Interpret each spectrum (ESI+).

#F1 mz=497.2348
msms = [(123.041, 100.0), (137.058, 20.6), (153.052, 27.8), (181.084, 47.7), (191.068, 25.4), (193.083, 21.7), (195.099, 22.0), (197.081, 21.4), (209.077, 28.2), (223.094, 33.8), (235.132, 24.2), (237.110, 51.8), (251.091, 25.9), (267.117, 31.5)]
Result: Ion formula probably C23H38NaO10+. RT 11.5 min.
Peak formulas, by exact mass: 267.117 C21H15+; 251.091 C13H15O5+; 237.110 C11H18NaO4+; 235.132 C14H19O3+; 223.094 C10H16NaO4+; 195.099 C9H16NaO3+; 193.083 C9H14NaO3+; 191.068 C9H12NaO3+; 181.084 C8H14NaO3+; 153.052 C6H10NaO3+; 123.041 C5H8NaO2+

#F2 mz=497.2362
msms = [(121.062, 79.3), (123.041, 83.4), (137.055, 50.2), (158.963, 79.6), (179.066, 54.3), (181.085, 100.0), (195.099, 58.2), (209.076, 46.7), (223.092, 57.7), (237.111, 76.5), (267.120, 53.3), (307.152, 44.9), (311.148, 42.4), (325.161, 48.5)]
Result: Likely formula C23H38O10 ([M+Na]+, ion C23H38NaO10+). This scan alone may not settle the call. RT 12.3 min.
Peak formulas, by exact mass: 325.161 C15H26NaO6+; 311.148 C16H23O6+; 267.120 C12H20NaO5+; 237.111 C13H17O4+; 223.092 C10H16NaO4+; 195.099 C9H16NaO3+; 181.085 C10H13O3+; 123.041 C5H8NaO2+; 121.062 C6H10NaO+

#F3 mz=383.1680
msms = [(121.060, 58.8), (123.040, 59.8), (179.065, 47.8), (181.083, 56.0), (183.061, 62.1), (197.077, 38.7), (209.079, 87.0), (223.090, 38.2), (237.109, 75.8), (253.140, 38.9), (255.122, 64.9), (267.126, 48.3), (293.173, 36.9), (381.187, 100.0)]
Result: Likely formula C17H28O8 ([M+Na]+, ion C17H28NaO8+). This scan alone may not settle the call. RT 11.9 min.
Peak formulas, by exact mass: 255.122 C13H19O5+; 253.140 C12H22NaO4+; 237.109 C11H18NaO4+; 209.079 C9H14NaO4+; 197.077 C8H14NaO4+; 181.083 C8H14NaO3+

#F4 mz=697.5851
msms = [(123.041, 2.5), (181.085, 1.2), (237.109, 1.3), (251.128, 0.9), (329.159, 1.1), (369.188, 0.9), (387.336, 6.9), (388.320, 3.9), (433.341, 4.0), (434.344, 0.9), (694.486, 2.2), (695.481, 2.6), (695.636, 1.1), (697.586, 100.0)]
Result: [M+Na]+ of C42H78N2O4; a weak lead is 2,6-bis[[(Z)-octadec-9-enoyl]amino]hexanoic acid, CCCCCCCCC=CCCCCCCCC(=O)NCCCCC(NC(=O)CCCCCCCC=CCCCCCCCC)C(=O)O or something close to it. Another ion of the same compound would help confirm this. RT 11.3 min.
Peak formulas, by exact mass: 697.586 precursor; 388.320 C25H42NO2+; 251.128 C14H19O4+; 237.109 C11H18NaO4+; 181.085 C10H13O3+; 123.041 C5H8NaO2+

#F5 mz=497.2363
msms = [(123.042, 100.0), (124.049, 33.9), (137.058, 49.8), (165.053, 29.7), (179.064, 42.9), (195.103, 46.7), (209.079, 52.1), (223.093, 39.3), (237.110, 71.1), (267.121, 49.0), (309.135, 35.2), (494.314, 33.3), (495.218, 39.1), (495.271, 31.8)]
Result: Likely formula C23H38O10 ([M+Na]+, ion C23H38NaO10+). This scan alone may not settle the call. RT 11.7 min.
Peak formulas, by exact mass: 237.110 C11H18NaO4+; 223.093 C10H16NaO4+; 209.079 C11H13O4+; 165.053 C7H10NaO3+; 123.042 C5H8NaO2+

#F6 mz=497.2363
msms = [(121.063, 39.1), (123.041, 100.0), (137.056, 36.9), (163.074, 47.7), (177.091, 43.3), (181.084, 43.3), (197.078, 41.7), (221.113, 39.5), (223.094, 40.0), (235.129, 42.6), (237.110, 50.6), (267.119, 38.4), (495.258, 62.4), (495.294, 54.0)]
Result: Likely formula C23H38O10 ([M+Na]+, ion C23H38NaO10+). This scan alone may not settle the call. RT 11.5 min.
Peak formulas, by exact mass: 267.119 C12H20NaO5+; 237.110 C11H18NaO4+; 235.129 C12H20NaO3+; 223.094 C10H16NaO4+; 197.078 C8H14NaO4+; 181.084 C8H14NaO3+; 177.091 C11H13O2+; 123.041 C5H8NaO2+; 121.063 C6H10NaO+

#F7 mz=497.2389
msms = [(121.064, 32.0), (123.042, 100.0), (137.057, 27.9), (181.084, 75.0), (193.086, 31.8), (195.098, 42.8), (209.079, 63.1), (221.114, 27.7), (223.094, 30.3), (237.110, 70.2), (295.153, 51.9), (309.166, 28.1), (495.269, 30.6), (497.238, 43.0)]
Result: Ion formula probably C23H38NaO10+. RT 11.7 min.
Peak formulas, by exact mass: 497.238 precursor; 309.166 C15H26NaO5+; 295.153 C16H23O5+; 237.110 C11H18NaO4+; 223.094 C10H16NaO4+; 221.114 C11H18NaO3+; 209.079 C11H13O4+; 195.098 C9H16NaO3+; 193.086 C11H13O3+; 181.084 C8H14NaO3+; 137.057 C6H10NaO2+; 123.042 C5H8NaO2+; 121.064 C8H9O+

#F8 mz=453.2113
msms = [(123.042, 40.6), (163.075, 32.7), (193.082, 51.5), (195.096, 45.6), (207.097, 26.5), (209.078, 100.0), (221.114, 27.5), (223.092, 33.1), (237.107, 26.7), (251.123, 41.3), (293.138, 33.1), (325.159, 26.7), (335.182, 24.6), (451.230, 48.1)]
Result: Ion formula probably C21H34NaO9+. This scan alone may not settle the call. RT 11.9 min.
Peak formulas, by exact mass: 335.182 C17H28NaO5+; 293.138 C16H21O5+; 221.114 C11H18NaO3+; 209.078 C9H14NaO4+; 163.075 C10H11O2+; 123.042 C5H8NaO2+

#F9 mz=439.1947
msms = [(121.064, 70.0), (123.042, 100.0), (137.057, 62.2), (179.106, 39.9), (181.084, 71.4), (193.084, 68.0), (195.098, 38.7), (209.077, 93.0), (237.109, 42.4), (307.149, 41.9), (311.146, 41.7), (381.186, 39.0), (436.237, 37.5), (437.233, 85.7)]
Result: Ion formula probably C20H32NaO9+. This spectrum alone may not be enough to confirm it. RT 11.2 min.
Peak formulas, by exact mass: 381.186 C18H30NaO7+ (C2H2O2 lost); 311.146 C14H24NaO6+; 237.109 C11H18NaO4+; 209.077 C9H14NaO4+; 195.098 C9H16NaO3+; 193.084 C9H14NaO3+; 181.084 C8H14NaO3+; 179.106 C11H15O2+; 137.057 C6H10NaO2+; 121.064 C8H9O+

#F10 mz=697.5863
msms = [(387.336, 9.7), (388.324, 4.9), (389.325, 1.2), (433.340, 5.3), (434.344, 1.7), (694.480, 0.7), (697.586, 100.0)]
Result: [M+Na]+ of C42H78N2O4; a weak lead is 2,6-bis[[(Z)-octadec-9-enoyl]amino]hexanoic acid, CCCCCCCCC=CCCCCCCCC(=O)NCCCCC(NC(=O)CCCCCCCC=CCCCCCCCC)C(=O)O or something close to it. Likely class: Carboxylic acids and derivatives. Another ion of the same compound would help confirm this. RT 11.3 min.

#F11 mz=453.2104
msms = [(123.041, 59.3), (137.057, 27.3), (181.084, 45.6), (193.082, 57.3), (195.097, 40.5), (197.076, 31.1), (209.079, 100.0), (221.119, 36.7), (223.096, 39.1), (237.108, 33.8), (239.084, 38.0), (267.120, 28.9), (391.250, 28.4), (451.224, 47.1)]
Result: Likely formula C21H34O9 ([M+Na]+, ion C21H34NaO9+). RT 11.8 min.
Peak formulas, by exact mass: 267.120 C12H20NaO5+; 239.084 C19H11+; 237.108 C11H18NaO4+; 223.096 C12H15O4+; 209.079 C9H14NaO4+; 181.084 C8H14NaO3+; 137.057 C6H10NaO2+; 123.041 C5H8NaO2+

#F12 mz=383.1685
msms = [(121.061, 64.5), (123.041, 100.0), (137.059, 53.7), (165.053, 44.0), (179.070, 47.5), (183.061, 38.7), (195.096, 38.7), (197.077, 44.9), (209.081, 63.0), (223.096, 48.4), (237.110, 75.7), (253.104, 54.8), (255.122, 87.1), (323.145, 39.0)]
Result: Likely formula C17H28O8 ([M+Na]+, ion C17H28NaO8+). RT 11.4 min.
Peak formulas, by exact mass: 323.145 C15H24NaO6+ (C2H4O2 lost); 255.122 C13H19O5+; 253.104 C11H18NaO5+; 237.110 C13H17O4+; 223.096 C12H15O4+; 209.081 C11H13O4+; 179.070 C10H11O3+; 165.053 C7H10NaO3+; 137.059 C8H9O2+; 123.041 C5H8NaO2+; 121.061 C6H10NaO+

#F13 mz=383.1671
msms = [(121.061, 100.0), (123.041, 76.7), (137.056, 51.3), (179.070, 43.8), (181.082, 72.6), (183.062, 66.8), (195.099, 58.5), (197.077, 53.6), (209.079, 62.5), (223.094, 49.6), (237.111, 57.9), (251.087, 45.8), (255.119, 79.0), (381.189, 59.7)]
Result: Likely formula C17H28O8 ([M+Na]+, ion C17H28NaO8+). RT 11.4 min.
Peak formulas, by exact mass: 255.119 C11H20NaO5+; 251.087 C11H16NaO5+; 237.111 C13H17O4+; 223.094 C10H16NaO4+; 209.079 C9H14NaO4+; 195.099 C9H16NaO3+; 183.062 C7H12NaO4+; 179.070 C10H11O3+; 137.056 C6H10NaO2+; 123.041 C5H8NaO2+; 121.061 C6H10NaO+

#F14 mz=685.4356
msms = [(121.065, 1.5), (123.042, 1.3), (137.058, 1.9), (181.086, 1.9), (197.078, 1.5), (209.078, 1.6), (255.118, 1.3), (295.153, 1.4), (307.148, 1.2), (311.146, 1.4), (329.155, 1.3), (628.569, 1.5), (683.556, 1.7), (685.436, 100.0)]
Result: Ion formula C42H63NaO4P+; adduct and structure open. Another ion of the same compound would help confirm this. RT 11.6 min.

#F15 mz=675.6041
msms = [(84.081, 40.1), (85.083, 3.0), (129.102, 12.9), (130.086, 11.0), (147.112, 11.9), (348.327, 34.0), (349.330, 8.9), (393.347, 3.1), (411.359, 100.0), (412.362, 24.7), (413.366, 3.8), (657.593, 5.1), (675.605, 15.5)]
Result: Ion formula C42H79N2O4+; adduct and structure open. RT 11.3 min.

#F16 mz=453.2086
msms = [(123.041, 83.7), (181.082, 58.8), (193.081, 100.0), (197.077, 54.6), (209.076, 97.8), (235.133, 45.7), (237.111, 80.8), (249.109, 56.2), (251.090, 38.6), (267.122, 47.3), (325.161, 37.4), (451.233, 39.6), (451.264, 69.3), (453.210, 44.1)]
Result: Ion formula probably C21H34NaO9+. This scan alone may not settle the call. RT 11.7 min.
Peak formulas, by exact mass: 453.210 precursor; 325.161 C15H26NaO6+; 267.122 C14H19O5+; 251.090 C13H15O5+; 249.109 C12H18NaO4+; 237.111 C13H17O4+; 235.133 C14H19O3+; 197.077 C8H14NaO4+; 181.082 C8H14NaO3+; 123.041 C5H8NaO2+

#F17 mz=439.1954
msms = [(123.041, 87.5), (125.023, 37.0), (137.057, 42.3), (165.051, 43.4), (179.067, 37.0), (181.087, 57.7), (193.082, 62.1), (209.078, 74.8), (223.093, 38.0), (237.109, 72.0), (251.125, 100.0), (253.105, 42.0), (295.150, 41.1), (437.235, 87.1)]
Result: No confident formula. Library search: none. RT 11.5 min.

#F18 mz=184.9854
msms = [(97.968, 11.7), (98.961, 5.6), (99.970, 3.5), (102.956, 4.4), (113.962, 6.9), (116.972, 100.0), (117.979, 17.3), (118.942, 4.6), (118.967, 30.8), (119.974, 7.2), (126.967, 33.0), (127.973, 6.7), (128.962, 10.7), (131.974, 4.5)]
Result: Likely inorganic or metal-containing ion. RT 12.4 min.

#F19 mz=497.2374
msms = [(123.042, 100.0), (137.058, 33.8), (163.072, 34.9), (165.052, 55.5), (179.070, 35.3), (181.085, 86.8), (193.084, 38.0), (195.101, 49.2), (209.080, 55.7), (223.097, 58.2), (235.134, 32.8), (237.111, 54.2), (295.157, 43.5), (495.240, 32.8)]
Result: Likely formula C23H38O10 ([M+Na]+, ion C23H38NaO10+). This scan alone may not settle the call. RT 11.6 min.
Peak formulas, by exact mass: 237.111 C13H17O4+; 223.097 C12H15O4+; 209.080 C11H13O4+; 195.101 C11H15O3+; 193.084 C9H14NaO3+; 181.085 C10H13O3+; 179.070 C10H11O3+; 165.052 C7H10NaO3+; 163.072 C8H12NaO2+; 137.058 C6H10NaO2+; 123.042 C5H8NaO2+

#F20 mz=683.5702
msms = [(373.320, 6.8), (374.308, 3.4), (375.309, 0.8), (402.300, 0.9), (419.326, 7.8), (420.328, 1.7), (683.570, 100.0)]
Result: Likely formula C41H76N2O4 ([M+Na]+, ion C41H76N2NaO4+). Another ion of the same compound would help confirm this. RT 11.2 min.
Peak formulas, by exact mass: 683.570 precursor; 402.300 C25H40NO3+

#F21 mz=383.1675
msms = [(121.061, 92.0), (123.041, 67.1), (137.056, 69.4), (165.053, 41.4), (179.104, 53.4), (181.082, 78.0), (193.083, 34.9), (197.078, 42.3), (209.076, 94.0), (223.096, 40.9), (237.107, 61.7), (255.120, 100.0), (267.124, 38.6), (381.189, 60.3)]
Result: Likely formula C17H28O8 ([M+Na]+, ion C17H28NaO8+). RT 11.9 min.
Peak formulas, by exact mass: 255.120 C11H20NaO5+; 223.096 C12H15O4+; 197.078 C8H14NaO4+; 193.083 C9H14NaO3+; 179.104 C9H16NaO2+; 165.053 C7H10NaO3+; 137.056 C6H10NaO2+; 123.041 C5H8NaO2+

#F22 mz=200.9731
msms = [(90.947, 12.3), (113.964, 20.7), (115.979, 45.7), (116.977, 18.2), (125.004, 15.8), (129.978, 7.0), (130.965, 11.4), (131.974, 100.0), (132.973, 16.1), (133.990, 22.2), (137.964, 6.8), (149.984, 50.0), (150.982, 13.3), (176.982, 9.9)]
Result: Likely inorganic or metal-containing ion. RT 12.5 min.

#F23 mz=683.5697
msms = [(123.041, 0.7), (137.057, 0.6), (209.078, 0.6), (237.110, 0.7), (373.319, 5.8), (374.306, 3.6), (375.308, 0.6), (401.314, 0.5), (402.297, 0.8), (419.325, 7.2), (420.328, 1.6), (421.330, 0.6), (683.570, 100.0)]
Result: Likely formula C41H76N2O4 ([M+Na]+, ion C41H76N2NaO4+). Another ion of the same compound would help confirm this. RT 11.1 min.
Peak formulas, by exact mass: 683.570 precursor; 402.297 C23H41NNaO3+; 374.306 C24H40NO2+; 237.110 C11H18NaO4+; 209.078 C9H14NaO4+; 137.057 C6H10NaO2+; 123.041 C5H8NaO2+

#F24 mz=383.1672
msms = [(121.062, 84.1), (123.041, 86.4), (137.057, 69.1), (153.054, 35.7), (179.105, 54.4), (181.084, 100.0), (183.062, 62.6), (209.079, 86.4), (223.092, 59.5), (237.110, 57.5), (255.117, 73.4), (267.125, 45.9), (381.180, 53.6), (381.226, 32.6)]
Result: Likely formula C17H28O8 ([M+Na]+, ion C17H28NaO8+). This scan alone may not settle the call. RT 11.2 min.
Peak formulas, by exact mass: 223.092 C10H16NaO4+; 183.062 C7H12NaO4+; 181.084 C8H14NaO3+; 153.054 C8H9O3+; 137.057 C6H10NaO2+; 123.041 C5H8NaO2+; 121.062 C6H10NaO+

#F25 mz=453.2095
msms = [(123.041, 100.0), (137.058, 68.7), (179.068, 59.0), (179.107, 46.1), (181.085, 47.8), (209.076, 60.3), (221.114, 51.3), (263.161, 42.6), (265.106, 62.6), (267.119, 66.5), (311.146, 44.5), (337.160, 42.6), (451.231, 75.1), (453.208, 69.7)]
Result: Ion formula probably C21H34NaO9+. This scan alone may not settle the call. RT 11.8 min.
Peak formulas, by exact mass: 453.208 precursor; 337.160 C16H26NaO6+; 311.146 C14H24NaO6+; 267.119 C12H20NaO5+; 265.106 C14H17O5+; 263.161 C14H24NaO3+; 221.114 C11H18NaO3+; 181.085 C10H13O3+; 179.107 C11H15O2+; 179.068 C8H12NaO3+; 137.058 C6H10NaO2+; 123.041 C5H8NaO2+

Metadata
Acquired on: maXis
Sample metadata: run type: standard; material: synthetic N-acyl amide mixture from C18:1 fatty acid; method: LC-MS/MS positive mode, maXis Q-ToF
Study: Synthetic mixtures of acyl amides
Repository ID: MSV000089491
